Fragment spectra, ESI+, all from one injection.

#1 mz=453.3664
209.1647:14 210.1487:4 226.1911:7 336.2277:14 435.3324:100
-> Formula candidates: C26H49N2O4+ 0.12. RT = 2250 s

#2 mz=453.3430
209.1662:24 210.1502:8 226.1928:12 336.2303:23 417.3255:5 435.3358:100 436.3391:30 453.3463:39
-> Tentatively O=C1CCCCC(=O)NCCCCCCNC(=O)CCCCC(=O)NCCCCCCN1 (C24H44N4O4, [M+H]+). Likely class: Lactams. (p = 0.65). RT = 2256 s.
Annotated peaks: 209.1662 C12H21N2O+; 210.1502 C12H20NO2+; 435.3358 C24H43N4O3+ (H2O lost); 453.3463 C24H45N4O4+ (precursor)
Chance of each structure for C24H44N4O4 [M+H]+: O=C1CCCCC(=O)NCCCCCCNC(=O)CCCCC(=O)NCCCCCCN1 (65%); O=C1CCCCCNC(=O)CCCCCNC(=O)CCCCCNC(=O)CCCCCN1 (8%); other (27%)

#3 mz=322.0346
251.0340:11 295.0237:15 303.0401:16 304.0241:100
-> Formula candidates: C12H13NNaO6S+ 0.21; C9H12N3O8S+ 0.11. Precursor loses H2O to 304.0241, HCN to 295.0237. RT = 2258 s

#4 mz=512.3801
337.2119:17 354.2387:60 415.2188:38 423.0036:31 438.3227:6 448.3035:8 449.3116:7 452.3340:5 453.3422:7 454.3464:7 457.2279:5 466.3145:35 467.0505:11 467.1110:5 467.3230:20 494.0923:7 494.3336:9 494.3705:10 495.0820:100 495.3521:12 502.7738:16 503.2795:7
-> Precursor loses NH3 to 495.3521, H2O to 494.3705, C2H7N to 467.3230. RT = 2267 s

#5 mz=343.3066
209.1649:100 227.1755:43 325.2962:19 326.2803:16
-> Composition C18H39N4O2+; not identified further. Some main peaks are unassigned, so the spectrum may be mixed. RT = 2280 s

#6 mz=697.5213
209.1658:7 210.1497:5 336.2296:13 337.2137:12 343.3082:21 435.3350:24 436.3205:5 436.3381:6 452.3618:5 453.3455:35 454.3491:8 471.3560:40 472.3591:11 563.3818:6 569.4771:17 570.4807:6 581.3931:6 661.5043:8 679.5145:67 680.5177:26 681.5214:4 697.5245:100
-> [M+H]+ of C36H68N6O7; a weak lead is NCCCCCCNC(=O)CCCCC(=O)NCCCCCCNC(=O)CCCCC(=O)NCCCCCCNC(=O)CCCCC(=O)O or something close to it. (p = 0.51). RT = 2285 s.
Annotated peaks: 209.1658 C12H21N2O+; 210.1497 C12H20NO2+; 435.3350 C24H43N4O3+; 452.3618 C24H46N5O3+; 453.3455 C24H45N4O4+; 471.3560 C24H47N4O5+; 581.3931 C30H53N4O7+; 661.5043 C36H65N6O5+ (2 H2O lost); 679.5145 C36H67N6O6+ (H2O lost); 697.5245 C36H69N6O7+ (precursor)
Chance of each structure for C36H68N6O7 [M+H]+: NCCCCCCNC(=O)CCCCC(=O)NCCCCCCNC(=O)CCCCC(=O)NCCCCCCNC(=O)CCCCC(=O)O (27%); other (73%)

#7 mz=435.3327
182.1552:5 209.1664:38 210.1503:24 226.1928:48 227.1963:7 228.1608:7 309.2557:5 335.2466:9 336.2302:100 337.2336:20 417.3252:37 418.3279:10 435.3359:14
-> Tentative composition C24H43N4O3+. This ion alone may not settle the call. RT = 2288 s

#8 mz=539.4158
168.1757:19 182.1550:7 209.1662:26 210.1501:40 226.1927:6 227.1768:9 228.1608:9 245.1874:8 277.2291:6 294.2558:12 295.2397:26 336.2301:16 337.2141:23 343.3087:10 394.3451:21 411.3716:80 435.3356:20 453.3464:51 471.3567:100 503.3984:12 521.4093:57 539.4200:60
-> C29H55N4O5+; most likely C29H54N4O5 as [M+H]+. No structure assigned. (p = 0.92). RT = 2297 s.
Annotated peaks: 168.1757 C11H22N+; 182.1550 C11H20NO+; 209.1662 C12H21N2O+; 210.1501 C12H20NO2+; 227.1768 C12H23N2O2+; 228.1608 C12H22NO3+; 245.1874 C12H25N2O3+; 277.2291 C17H29N2O+; 295.2397 C17H31N2O2+; 337.2141 C18H29N2O4+; 435.3356 C24H43N4O3+; 503.3984 C29H51N4O3+ (2 H2O lost); 521.4093 C29H53N4O4+ (H2O lost); 539.4200 C29H55N4O5+ (precursor)

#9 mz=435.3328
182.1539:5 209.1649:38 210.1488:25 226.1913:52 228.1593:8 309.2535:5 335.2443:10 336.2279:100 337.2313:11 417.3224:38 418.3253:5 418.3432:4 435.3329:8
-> Formula candidates: C24H43N4O3+ 0.88. If right, neutral C24H42N4O3, [M+H]+. Assuming C24H43N4O3+: fragments: 417.3224 C24H41N4O2+, 336.2279 C18H30N3O3+, 335.2443 C18H31N4O2+, 309.2535 C18H33N2O2+, 228.1593 C12H22NO3+, 226.1913 C12H24N3O+, 210.1488 C12H20NO2+, 209.1649 C12H21N2O+, 182.1539 C11H20NO+. Precursor loses H2O to 417.3224. RT = 2311 s

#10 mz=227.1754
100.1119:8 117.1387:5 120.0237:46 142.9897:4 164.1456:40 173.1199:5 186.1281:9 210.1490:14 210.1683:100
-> Tentative composition C12H23N2O2+. A better scan would help confirm this. Some main peaks are unassigned, so the spectrum may be mixed. RT = 2319 s

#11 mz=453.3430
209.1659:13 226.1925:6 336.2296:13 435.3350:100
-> Tentatively O=C1CCCCC(=O)NCCCCCCNC(=O)CCCCC(=O)NCCCCCCN1 (C24H44N4O4, [M+H]+). (p = 0.64). RT = 2325 s.
Annotated peaks: 209.1659 C12H21N2O+; 226.1925 C12H24N3O+; 435.3350 C24H43N4O3+ (H2O lost)
Chance of each structure for C24H44N4O4 [M+H]+: O=C1CCCCC(=O)NCCCCCCNC(=O)CCCCC(=O)NCCCCCCN1 (64%); O=C1CCCCCNC(=O)CCCCCNC(=O)CCCCCNC(=O)CCCCCN1 (8%); other (28%)

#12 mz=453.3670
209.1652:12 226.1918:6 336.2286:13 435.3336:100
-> Formula candidates: C26H49N2O4+ 0.55. If right, neutral C26H48N2O4, [M+H]+. RT = 2332 s

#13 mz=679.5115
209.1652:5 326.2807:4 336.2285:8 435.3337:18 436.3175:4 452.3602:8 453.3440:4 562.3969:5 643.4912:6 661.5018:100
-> Tentatively O=C1CCCCC(=O)NCCCCCCNC(=O)CCCCC(=O)NCCCCCCNC(=O)CCCCC(=O)NCCCCCCN1 (C36H66N6O6, [M+H]+). (p = 0.64). RT = 2344 s.
Annotated peaks: 209.1652 C12H21N2O+; 326.2807 C18H36N3O2+; 336.2285 C18H30N3O3+; 435.3337 C24H43N4O3+; 436.3175 C24H42N3O4+; 452.3602 C24H46N5O3+; 453.3440 C24H45N4O4+; 562.3969 C30H52N5O5+; 643.4912 C36H63N6O4+ (2 H2O lost); 661.5018 C36H65N6O5+ (H2O lost)
Chance of each structure for C36H66N6O6 [M+H]+: O=C1CCCCC(=O)NCCCCCCNC(=O)CCCCC(=O)NCCCCCCNC(=O)CCCCC(=O)NCCCCCCN1 (64%); other (36%)

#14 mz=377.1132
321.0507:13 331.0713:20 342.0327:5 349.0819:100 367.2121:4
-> Formula candidates: C21H17N2O5+ 0.33. Precursor loses C2H4 to 349.0819, C2H6O to 331.0713, C4H8 to 321.0507. RT = 2346 s

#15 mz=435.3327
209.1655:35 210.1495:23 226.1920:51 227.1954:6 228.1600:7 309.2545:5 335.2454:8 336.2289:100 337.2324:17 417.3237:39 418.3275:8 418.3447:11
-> Tentative composition C24H43N4O3+. This ion alone may not settle the call. (p = 0.50). RT = 2353 s.
Annotated peaks: 209.1655 C12H21N2O+; 210.1495 C12H20NO2+; 226.1920 C12H24N3O+; 228.1600 C12H22NO3+; 309.2545 C18H33N2O2+; 335.2454 C18H31N4O2+; 336.2289 C18H30N3O3+ (C6H13N lost); 417.3237 C24H41N4O2+ (H2O lost)

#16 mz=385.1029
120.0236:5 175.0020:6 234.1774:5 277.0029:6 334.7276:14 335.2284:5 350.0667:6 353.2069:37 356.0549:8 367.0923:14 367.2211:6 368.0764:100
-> Precursor loses NH3 to 368.0764, H2O to 367.0923. RT = 2358 s

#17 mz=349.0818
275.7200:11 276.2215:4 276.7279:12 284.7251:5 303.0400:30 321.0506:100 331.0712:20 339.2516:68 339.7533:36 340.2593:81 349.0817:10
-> Precursor loses H2O to 331.0712, C2H4 to 321.0506, C2H6O to 303.0400. RT = 2359 s

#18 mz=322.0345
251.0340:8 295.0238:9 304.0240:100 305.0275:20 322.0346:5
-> Formula candidates: C9H12N3O8S+ 0.16. Precursor loses H2O to 304.0240. RT = 2363 s

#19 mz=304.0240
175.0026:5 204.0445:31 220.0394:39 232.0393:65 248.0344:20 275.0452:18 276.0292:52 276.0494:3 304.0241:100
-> Reads as metal adduct ion. (p = 0.57). RT = 2365 s

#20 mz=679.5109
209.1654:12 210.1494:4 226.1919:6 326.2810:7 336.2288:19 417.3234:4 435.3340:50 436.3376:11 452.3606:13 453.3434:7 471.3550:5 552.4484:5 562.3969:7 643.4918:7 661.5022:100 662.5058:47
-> C36H67N6O6+; most likely C36H66N6O6 as [M+H]+. No structure assigned. (p = 0.75). RT = 2370 s.
Annotated peaks: 209.1654 C12H21N2O+; 210.1494 C12H20NO2+; 226.1919 C12H24N3O+; 326.2810 C18H36N3O2+; 336.2288 C18H30N3O3+; 435.3340 C24H43N4O3+; 452.3606 C24H46N5O3+; 453.3434 C24H45N4O4+; 552.4484 C30H58N5O4+; 562.3969 C30H52N5O5+; 643.4918 C36H63N6O4+ (2 H2O lost); 661.5022 C36H65N6O5+ (H2O lost)
Chance of each structure for C36H66N6O6 [M+H]+: O=C1CCCCC(=O)NCCCCCCNC(=O)CCCCC(=O)NCCCCCCNC(=O)CCCCC(=O)NCCCCCCN1 (17%); other (83%)

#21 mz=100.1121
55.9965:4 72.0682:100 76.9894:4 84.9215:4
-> Tentative composition C6H14N+. Some main peaks are unassigned, so the spectrum may be mixed. RT = 2374 s

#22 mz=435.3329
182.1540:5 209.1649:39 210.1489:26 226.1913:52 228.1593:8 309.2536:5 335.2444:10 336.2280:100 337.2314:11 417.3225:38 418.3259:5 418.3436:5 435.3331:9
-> Formula candidates: C24H43N4O3+ 0.89. If right, neutral C24H42N4O3, [M+H]+. Assuming C24H43N4O3+: peaks explained: 417.3225 C24H41N4O2+, 336.2280 C18H30N3O3+, 335.2444 C18H31N4O2+, 309.2536 C18H33N2O2+, 228.1593 C12H22NO3+, 226.1913 C12H24N3O+, 210.1489 C12H20NO2+, 209.1649 C12H21N2O+, 182.1540 C11H20NO+. Precursor loses H2O to 417.3225. RT = 2377 s

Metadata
Source given for the study: environmental samples
MS platform: LTQ Orbitrap Velos Pro
Sample metadata: material: stream water; microcosm type: biotic; treatment: DBNPA biocide; setting: East Elk stream; time: day 7; health: hydraulic fracturing unimpacted
Project: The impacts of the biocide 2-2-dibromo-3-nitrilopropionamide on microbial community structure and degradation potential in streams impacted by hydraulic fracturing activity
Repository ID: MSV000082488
